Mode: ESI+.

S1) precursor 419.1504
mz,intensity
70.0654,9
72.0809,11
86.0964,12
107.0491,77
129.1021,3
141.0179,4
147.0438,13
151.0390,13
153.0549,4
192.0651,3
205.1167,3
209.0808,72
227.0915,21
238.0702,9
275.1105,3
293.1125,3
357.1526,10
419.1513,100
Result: Small ions: 153.0549 C8H9O3+, 86.0964 C5H12N+, 72.0809 C4H10N+, 70.0654 C4H8N+. Observed at 1.5 min.

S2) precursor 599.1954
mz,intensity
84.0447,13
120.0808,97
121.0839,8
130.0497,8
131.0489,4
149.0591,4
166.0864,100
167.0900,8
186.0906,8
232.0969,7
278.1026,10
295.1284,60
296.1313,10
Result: Small ions: 130.0497 C5H8NO3+, 120.0808 C8H10N+, 84.0447 C4H6NO+. Observed at 1.4 min.

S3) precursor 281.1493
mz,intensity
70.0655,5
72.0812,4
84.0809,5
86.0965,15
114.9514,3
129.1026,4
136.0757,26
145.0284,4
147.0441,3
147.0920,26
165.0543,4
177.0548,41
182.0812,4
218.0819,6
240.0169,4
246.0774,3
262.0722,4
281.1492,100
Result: Ion C14H21N2O4+, likely [M+H]+ of C14H20N2O4; structure open. A better scan would help confirm this. Observed at 1.4 min.

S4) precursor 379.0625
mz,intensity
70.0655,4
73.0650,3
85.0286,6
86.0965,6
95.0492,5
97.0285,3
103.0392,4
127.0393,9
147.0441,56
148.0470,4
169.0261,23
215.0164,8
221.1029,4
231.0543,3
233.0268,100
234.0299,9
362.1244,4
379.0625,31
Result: Peaks explained: 233.0268 C6H10NaO8+, 169.0261 C9H6NaO2+, 147.0441 C9H7O2+. Tentatively Coumaroyl + C6H9O8, O=C(C=Cc1ccc(O)cc1)OC(C(=O)O)C(O)C(O)C(O)C(=O)O (C15H16O10, [M+Na]+). Observed at 1.6 min.
Possible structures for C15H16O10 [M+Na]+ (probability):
  Coumaroyl + C6H9O8, O=C(C=Cc1ccc(O)cc1)OC(C(=O)O)C(O)C(O)C(O)C(=O)O (0.64)
  something else (0.36)

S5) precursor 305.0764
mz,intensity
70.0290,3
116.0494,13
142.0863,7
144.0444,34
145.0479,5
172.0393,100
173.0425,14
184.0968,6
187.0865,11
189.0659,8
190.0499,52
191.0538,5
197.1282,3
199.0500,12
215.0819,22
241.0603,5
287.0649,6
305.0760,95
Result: Assigned ions: 190.0499 C10H8NO3+, 172.0393 C10H6NO2+, 144.0444 C9H6NO+. Tentatively 2-(2-oxo-1,2-dihydroquinoline-4-carboxamido)succinic acid, O=C(O)CC(NC(=O)c1cc(O)nc2ccccc12)C(=O)O or a related isomer (C14H12N2O6, [M+H]+). Observed at 1.4 min.
Possible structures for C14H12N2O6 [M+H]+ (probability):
  2-(2-oxo-1,2-dihydroquinoline-4-carboxamido)succinic acid, O=C(O)CC(NC(=O)c1cc(O)nc2ccccc12)C(=O)O (0.30)
  something else (0.70)

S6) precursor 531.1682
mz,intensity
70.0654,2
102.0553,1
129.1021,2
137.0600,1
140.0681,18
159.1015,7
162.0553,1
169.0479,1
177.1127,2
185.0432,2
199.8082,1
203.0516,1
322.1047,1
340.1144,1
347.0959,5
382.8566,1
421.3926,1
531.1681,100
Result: Ion formula probably C21H32NaO14+. Another ion of the same compound would help confirm this. Observed at 1.5 min.

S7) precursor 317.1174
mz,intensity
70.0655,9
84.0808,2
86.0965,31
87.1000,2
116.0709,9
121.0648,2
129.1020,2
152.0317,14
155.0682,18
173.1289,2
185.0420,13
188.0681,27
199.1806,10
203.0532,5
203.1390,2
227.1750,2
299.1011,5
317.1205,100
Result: Small ions: 116.0709 C5H10NO2+, 86.0965 C5H12N+, 84.0808 C5H10N+, 70.0655 C4H8N+. Observed at 1.5 min.

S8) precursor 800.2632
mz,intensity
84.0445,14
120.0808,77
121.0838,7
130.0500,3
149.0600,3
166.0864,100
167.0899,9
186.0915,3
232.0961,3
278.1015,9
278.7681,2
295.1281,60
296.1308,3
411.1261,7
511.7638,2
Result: Small ions: 120.0808 C8H10N+, 84.0445 C4H6NO+. Observed at 1.5 min.

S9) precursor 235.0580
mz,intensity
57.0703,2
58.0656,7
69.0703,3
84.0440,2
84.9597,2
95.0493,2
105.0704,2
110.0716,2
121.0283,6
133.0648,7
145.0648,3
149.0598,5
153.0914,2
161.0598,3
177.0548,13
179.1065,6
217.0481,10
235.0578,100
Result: Mass differences fit H2O to 217.0481. Small ions: 105.0704 C8H9+, 95.0493 C6H7O+, 84.0440 C4H6NO+, 69.0703 C5H9+, 58.0656 C3H8N+, 57.0703 C4H9+. Observed at 1.5 min.

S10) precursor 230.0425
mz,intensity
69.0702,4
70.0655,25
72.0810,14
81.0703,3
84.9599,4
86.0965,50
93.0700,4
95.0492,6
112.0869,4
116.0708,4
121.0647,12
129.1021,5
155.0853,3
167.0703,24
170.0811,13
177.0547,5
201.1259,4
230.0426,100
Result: Ion formula probably C10H9NNaO4+. Another ion of the same compound would help confirm this. Observed at 1.5 min.

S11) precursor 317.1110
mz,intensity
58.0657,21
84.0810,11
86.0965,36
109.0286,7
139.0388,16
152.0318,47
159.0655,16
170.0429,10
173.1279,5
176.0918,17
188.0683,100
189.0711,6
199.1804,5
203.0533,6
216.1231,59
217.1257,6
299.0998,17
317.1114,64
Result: Peaks explained: 188.0683 C9H11NNaO2+, 152.0318 C5H7NNaO3+. Tentatively Glutamylphenylalanine, NC(CCC(=O)NC(Cc1ccccc1)C(=O)O)C(=O)O (C14H18N2O5, [M+Na]+). Observed at 1.4 min.
Possible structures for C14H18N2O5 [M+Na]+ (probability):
  Glutamylphenylalanine, NC(CCC(=O)NC(Cc1ccccc1)C(=O)O)C(=O)O (0.64)
  something else (0.36)

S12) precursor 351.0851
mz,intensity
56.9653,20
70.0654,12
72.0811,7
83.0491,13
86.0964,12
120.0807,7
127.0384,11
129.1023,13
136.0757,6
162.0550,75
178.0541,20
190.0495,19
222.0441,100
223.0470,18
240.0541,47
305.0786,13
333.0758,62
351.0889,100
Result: Candidate ion formulas, none certain: C12H19N2O8S+ 0.57. The first would be C12H18N2O8S as [M+H]+. Assuming C12H19N2O8S+: fragments: 222.0441 C7H12NO5S+, 162.0550 C9H8NO2+. Mass differences fit H2O to 333.0758, CH2O2 to 305.0786, C5H7NO3 to 222.0441. Observed at 1.5 min.

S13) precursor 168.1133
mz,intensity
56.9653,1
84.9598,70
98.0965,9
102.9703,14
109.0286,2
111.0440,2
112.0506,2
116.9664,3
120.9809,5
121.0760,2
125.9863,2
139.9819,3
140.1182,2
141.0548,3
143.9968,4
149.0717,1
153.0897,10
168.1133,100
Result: Ion formula probably C8H14N3O+. A better scan would help confirm this. Observed at 1.4 min.

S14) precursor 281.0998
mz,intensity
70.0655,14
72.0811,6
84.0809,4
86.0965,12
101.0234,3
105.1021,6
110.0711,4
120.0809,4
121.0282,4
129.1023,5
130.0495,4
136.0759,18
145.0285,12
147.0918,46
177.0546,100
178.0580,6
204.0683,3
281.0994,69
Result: Small ions: 147.0918 C9H11N2+, 136.0759 C8H10NO+, 105.1021 C4H13N2O+, 86.0965 C5H12N+, 72.0811 C4H10N+, 70.0655 C4H8N+. Observed at 1.4 min.

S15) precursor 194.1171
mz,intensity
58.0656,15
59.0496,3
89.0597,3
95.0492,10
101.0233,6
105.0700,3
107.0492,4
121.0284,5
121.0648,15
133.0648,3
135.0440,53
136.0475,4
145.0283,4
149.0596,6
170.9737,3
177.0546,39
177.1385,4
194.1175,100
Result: Main product ions: 135.0440 C8H7O2+, 121.0648 C8H9O+, 58.0656 C3H8N+. Ion formula probably C11H16NO2+. Observed at 1.5 min.
Possible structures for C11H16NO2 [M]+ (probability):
  (4-carboxyphenyl)methyl-trimethylazanium, C[N+](C)(C)Cc1ccc(C(=O)O)cc1 (0.16)
  something else (0.84)

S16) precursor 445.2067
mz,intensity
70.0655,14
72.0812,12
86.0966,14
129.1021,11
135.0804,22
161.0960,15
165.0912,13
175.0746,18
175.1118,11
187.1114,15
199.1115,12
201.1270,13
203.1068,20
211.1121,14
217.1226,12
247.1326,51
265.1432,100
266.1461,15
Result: Mass differences fit C6H12O6 to 265.1432. Small ions: 86.0966 C5H12N+, 72.0812 C4H10N+, 70.0655 C4H8N+. Observed at 1.5 min.

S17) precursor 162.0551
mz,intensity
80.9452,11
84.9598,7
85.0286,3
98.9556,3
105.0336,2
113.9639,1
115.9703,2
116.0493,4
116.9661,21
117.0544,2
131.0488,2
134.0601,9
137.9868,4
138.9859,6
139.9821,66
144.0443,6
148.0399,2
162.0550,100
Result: Likely magnesium adduct ion: MgC3H12N3OS+. Observed at 1.6 min.

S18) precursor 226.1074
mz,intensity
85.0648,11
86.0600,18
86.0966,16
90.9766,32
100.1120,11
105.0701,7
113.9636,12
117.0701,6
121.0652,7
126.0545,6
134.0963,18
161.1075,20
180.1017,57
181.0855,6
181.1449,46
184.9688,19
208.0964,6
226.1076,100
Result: Assigned ions: 180.1017 C10H14NO2+, 134.0963 C9H12N+, 86.0966 C5H12N+, 86.0600 C4H8NO+. Ion C11H16NO4+, likely [M+H]+ of C11H15NO4; structure open. Observed at 1.3 min.

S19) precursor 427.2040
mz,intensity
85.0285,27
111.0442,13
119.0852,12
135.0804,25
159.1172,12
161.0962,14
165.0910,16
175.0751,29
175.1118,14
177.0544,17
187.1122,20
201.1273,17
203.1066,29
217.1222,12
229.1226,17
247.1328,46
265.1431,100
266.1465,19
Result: Small ions: 159.1172 C12H15+, 119.0852 C9H11+, 111.0442 C6H7O2+, 85.0285 C4H5O2+. Observed at 1.5 min.

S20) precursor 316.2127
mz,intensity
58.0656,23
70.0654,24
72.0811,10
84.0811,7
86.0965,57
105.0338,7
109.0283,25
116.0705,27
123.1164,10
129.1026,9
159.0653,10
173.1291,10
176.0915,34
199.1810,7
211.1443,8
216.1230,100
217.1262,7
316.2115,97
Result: Fragment formulas: 216.1230 C10H18NO4+, 176.0915 C7H14NO4+, 86.0965 C5H12N+. Tentatively COC(=O)CCC(=O)OCCN1C(C)(C)CC(O)CC1(C)C (C16H29NO5, [M+H]+). Observed at 1.4 min.
Possible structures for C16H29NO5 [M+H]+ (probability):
  COC(=O)CCC(=O)OCCN1C(C)(C)CC(O)CC1(C)C (0.52)
  C=C(CC(=O)OC)OOCCN1C(C)(C)CC(O)CC1(C)C (0.04)
  something else (0.44)

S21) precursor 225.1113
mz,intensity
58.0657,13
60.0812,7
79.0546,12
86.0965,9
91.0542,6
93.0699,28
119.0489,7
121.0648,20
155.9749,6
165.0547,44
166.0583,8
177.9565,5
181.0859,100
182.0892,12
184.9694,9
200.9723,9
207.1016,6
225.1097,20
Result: Assigned ions: 181.0859 C10H13O3+, 165.0547 C9H9O3+. Ion formula probably C12H17O4+. Observed at 1.4 min.

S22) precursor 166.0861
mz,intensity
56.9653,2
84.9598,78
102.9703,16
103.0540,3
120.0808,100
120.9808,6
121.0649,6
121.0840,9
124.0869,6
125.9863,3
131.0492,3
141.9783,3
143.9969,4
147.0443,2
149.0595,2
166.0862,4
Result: Peaks explained: 121.0649 C8H9O+, 120.0808 C8H10N+. [M+H]+ of C9H11NO2, probably Phenylalanine, NC(Cc1ccccc1)C(=O)O. Observed at 1.4 min.
Possible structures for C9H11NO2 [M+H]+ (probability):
  Phenylalanine, NC(Cc1ccccc1)C(=O)O (0.82)
  something else (0.18)

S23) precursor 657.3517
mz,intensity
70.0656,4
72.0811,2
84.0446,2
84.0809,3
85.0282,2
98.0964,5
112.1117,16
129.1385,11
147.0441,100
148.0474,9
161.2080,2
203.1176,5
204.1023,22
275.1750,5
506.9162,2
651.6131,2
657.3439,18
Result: Assigned ions: 204.1023 C12H14NO2+, 147.0441 C9H7O2+. Ion formula probably C34H49N4O9+. Observed at 1.6 min.
Possible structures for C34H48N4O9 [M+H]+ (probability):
  O=C1CC(c2ccc(O)cc2)NCCCNCCCCN(C(=O)C=Cc2ccc(OC3OC(CO)C(O)C(O)C3O)cc2)CCCN1 (in silico) (0.11)
  O=C1CC(c2ccc(OC3OC(CO)C(O)C(O)C3O)cc2)NCCCNCCCCN(C(=O)C=Cc2ccc(O)cc2)CCCN1 (in silico) (0.03)
  something else (0.86)

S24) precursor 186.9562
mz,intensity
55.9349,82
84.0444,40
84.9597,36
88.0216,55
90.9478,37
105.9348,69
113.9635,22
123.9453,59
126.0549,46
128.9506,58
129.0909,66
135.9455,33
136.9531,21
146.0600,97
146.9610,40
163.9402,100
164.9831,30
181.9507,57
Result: Reads as inorganic or metal-containing ion. Observed at 1.3 min.

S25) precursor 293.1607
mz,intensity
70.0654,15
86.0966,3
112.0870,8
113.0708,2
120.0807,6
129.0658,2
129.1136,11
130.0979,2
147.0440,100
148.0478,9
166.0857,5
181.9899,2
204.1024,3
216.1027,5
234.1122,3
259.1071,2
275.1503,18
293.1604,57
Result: Fragment formulas: 275.1503 C14H19N4O2+, 147.0440 C9H7O2+, 129.1136 C5H13N4+, 70.0654 C4H8N+. Tentatively N=C(N)NCC(O)CCNC(=O)C=Cc1ccc(O)cc1 or a related isomer (C14H20N4O3, [M+H]+). Observed at 1.4 min.
Possible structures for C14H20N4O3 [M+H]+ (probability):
  N=C(N)NCC(O)CCNC(=O)C=Cc1ccc(O)cc1 (0.34)
  NC(N)=NCCC(O)CNC(=O)C=Cc1ccc(O)cc1 (0.16)
  something else (0.50)

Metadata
Source: Mus musculus
MS platform: Q Exactive
Preparation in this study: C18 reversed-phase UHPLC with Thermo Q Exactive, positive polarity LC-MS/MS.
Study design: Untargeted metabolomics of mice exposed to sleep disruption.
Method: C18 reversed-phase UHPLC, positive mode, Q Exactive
Treatment: sleep disruption (group not specified)
Strain: C57BL/6N
Project: ONR MouseStudy
